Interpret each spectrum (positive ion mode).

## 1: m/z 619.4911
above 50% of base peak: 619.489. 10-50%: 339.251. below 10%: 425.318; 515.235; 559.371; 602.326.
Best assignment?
Tentative composition C36H68NaO6+. This scan alone may not settle the call. (p = 0.68). RT 3.4 min.
Assigned peaks: 339.251: C18H36NaO4+; 619.489: C36H68NaO6+ precursor

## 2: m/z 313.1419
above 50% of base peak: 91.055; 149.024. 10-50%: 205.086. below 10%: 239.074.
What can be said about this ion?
[M+H]+ of C19H20O4; probably Benzyl butyl phthalate, CCCCOC(=O)c1ccccc1C(=O)OCc1ccccc1 or a near isomer. Class: Benzene and substituted derivatives. (p = 0.81). RT 3.4 min.
Assigned peaks: 91.055: C7H7+; 149.024: C8H5O3+ (C11H16O lost); 205.086: C12H13O3+ (C7H8O lost)
Ranked candidates for C19H20O4 [M+H]+: Benzyl butyl phthalate, CCCCOC(=O)c1ccccc1C(=O)OCc1ccccc1, p=0.45; not listed, p=0.55

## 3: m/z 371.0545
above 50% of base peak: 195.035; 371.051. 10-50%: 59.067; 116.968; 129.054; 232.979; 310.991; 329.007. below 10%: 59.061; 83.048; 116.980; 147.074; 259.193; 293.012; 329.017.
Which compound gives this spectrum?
Reads as metal adduct ion. This scan alone may not settle the call. (p = 0.73). RT 3.4 min.

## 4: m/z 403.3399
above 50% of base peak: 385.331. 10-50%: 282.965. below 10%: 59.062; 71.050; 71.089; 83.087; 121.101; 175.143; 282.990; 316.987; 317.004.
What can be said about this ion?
Losses from the precursor: H2O to 385.331. Formula candidates: C23H47O5+ (score 0.85, explains 41%); C24H43N4O+ (score 0.13, explains 47%). Top candidate: [M+H]+ of C23H46O5. RT 3.5 min.

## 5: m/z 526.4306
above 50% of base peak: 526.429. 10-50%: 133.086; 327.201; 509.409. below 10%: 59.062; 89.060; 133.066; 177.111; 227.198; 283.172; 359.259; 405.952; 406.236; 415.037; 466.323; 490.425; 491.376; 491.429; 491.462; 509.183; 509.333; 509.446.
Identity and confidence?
Tentative composition C27H60NO8+. (p = 0.54). RT 3.5 min.
Assigned peaks: 133.066: C9H9O+; 327.201: C14H31O8+ (C13H29N lost); 509.409: C27H57O8+ (NH3 lost); 526.429: C27H60NO8+ precursor

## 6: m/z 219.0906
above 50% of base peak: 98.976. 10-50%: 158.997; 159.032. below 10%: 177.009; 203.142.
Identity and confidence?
Reads as metal adduct ion. (p = 0.71). RT 3.5 min.

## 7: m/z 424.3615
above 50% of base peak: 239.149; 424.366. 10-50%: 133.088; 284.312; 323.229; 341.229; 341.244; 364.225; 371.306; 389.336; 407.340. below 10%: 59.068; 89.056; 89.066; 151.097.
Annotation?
Tentative composition C22H50NO6+. Class: Organooxygen compounds. (p = 0.73). RT 3.5 min.
Assigned peaks: 151.097: C6H15O4+; 239.149: C10H23O6+ (C12H27N lost); 407.340: C22H47O6+ (NH3 lost); 424.366: C22H50NO6+ precursor

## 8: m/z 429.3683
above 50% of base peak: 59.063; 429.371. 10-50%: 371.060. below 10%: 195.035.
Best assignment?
Ion formula C24H49N2O4+; adduct and structure open. Another ion of the same compound would help confirm this. Much of the strong signal is not assigned to this ion. RT 3.6 min.

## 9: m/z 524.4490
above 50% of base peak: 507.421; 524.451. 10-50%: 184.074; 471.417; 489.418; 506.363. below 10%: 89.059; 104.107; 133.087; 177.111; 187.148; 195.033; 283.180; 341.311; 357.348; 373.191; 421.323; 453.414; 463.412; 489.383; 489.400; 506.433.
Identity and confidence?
Fragments with one fitting formula: 133.087 C6H13O3+, 104.107 C5H14NO+, 89.059 C4H9O2+. Possible markers: 133.087 (polyethylene glycol unit). RT 3.6 min.

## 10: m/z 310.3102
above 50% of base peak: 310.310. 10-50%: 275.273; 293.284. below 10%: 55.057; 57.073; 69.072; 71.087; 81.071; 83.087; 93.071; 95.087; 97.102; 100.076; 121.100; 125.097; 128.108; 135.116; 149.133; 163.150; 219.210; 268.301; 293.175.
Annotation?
Tentatively the lipid FA 20:1 amide (C20H39NO, [M+H]+). (p = 0.56). RT 3.6 min.
Assigned peaks: 71.087: C5H11+; 81.071: C6H9+; 83.087: C6H11+; 93.071: C7H9+; 97.102: C7H13+; 100.076: C5H10NO+; 125.097: C8H13O+ (C12H27N lost); 128.108: C7H14NO+ (C13H26 lost); 135.116: C10H15+ (C10H25NO lost); 149.133: C11H17+ (C9H23NO lost); 163.150: C12H19+ (C8H21NO lost); 268.301: C18H38N+ (C2H2O lost); 275.273: C20H35+ (H2O + NH3 lost); 293.284: C20H37O+ (NH3 lost); 310.310: C20H40NO+ precursor

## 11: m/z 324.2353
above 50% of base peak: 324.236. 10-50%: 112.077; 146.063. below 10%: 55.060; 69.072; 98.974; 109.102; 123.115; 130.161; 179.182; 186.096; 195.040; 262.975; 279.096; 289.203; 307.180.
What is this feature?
Formula candidates: C19H34NOS+ (score 0.64, explains 46%). Top candidate: [M+H]+ of C19H33NOS. Assuming C19H34NOS+: main product ions: 186.096 C9H16NOS+, 146.063 C6H12NOS+, 112.077 C6H10NO+, 109.102 C8H13+. RT 3.6 min.

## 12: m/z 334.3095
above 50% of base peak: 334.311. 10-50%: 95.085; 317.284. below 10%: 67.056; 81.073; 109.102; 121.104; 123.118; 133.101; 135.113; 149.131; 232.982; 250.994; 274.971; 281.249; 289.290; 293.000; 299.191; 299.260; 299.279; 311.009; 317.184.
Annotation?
Ion formula C22H40NO+; adduct and structure open. This scan alone may not settle the call. (p = 0.90). RT 3.6 min.
Assigned peaks: 95.085: C7H11+; 109.102: C8H13+; 123.118: C9H15+; 133.101: C10H13+; 289.290: C21H37+ (CH3NO lost); 317.284: C22H37O+ (NH3 lost); 334.311: C22H40NO+ precursor

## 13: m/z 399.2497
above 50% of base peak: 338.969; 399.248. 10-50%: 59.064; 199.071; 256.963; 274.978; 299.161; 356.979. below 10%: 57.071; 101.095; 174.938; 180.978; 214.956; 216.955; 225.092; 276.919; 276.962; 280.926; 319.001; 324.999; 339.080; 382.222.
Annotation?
Tentative composition C18H40O7P+. This scan alone may not settle the call. RT 3.6 min.

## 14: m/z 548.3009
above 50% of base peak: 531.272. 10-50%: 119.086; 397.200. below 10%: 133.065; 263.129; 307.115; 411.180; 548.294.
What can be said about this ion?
C33H42NO6+; most likely C33H38O6 as [M+NH4]+. No structure assigned. (p = 0.90). RT 3.6 min.
Assigned peaks: 119.086: C9H11+; 133.065: C9H9O+; 397.200: C24H29O5+ (C9H13NO lost); 531.272: C33H39O6+ (NH3 lost)

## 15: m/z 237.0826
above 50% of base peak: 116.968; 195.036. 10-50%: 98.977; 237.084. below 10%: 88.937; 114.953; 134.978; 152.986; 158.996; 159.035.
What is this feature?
Reads as calcium adduct ion (CaC8H21O3S+). (p = 0.93). RT 3.6 min.

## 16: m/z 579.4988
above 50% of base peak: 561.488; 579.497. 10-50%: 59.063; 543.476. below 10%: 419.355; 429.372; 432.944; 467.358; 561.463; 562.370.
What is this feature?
Tentative composition C36H67O5+. This scan alone may not settle the call. (p = 0.66). RT 3.7 min.
Assigned peaks: 419.355: C27H47O3+ (C9H20O2 lost); 543.476: C36H63O3+ (2 H2O lost); 561.488: C36H65O4+ (H2O lost); 579.497: C36H67O5+ precursor

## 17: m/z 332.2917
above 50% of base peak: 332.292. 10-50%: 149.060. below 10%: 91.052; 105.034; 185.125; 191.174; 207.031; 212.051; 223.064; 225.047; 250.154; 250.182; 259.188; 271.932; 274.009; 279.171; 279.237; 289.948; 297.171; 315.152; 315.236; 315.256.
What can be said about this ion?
Ion formula C20H39NNaO+; adduct and structure open. Another ion of the same compound would help confirm this. RT 3.7 min.

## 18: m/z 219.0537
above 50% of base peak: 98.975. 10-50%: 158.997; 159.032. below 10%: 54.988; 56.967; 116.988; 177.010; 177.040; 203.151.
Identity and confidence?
Reads as metal adduct ion. (p = 0.60). RT 3.7 min.

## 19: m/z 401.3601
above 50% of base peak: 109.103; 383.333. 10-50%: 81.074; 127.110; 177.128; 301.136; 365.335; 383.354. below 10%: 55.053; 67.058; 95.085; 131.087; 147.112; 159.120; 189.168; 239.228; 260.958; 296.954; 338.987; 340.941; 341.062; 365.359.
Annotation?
Tentative composition C24H49O4+. This scan alone may not settle the call. RT 3.7 min.

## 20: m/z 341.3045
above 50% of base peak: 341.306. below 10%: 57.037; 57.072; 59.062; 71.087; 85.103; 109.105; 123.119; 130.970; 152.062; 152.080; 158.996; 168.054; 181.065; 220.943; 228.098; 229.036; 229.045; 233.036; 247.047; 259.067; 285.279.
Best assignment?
Tentative composition C21H41O3+. Another ion of the same compound would help confirm this. RT 3.8 min.

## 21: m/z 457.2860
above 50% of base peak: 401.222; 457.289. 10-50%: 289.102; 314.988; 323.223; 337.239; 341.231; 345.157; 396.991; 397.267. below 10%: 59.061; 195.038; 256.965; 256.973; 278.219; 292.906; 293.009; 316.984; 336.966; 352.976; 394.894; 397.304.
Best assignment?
Losses from the precursor: C2H4O2 to 397.267. Fragments with one fitting formula: 59.061 C2H7N2+. RT 3.8 min.

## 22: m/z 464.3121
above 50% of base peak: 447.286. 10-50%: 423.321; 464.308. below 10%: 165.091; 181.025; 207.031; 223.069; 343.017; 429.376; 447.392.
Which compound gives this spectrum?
Losses from the precursor: NH3 to 447.286. Formula candidates: C25H42N3O5+ (score 0.30, explains 45%). RT 3.8 min.

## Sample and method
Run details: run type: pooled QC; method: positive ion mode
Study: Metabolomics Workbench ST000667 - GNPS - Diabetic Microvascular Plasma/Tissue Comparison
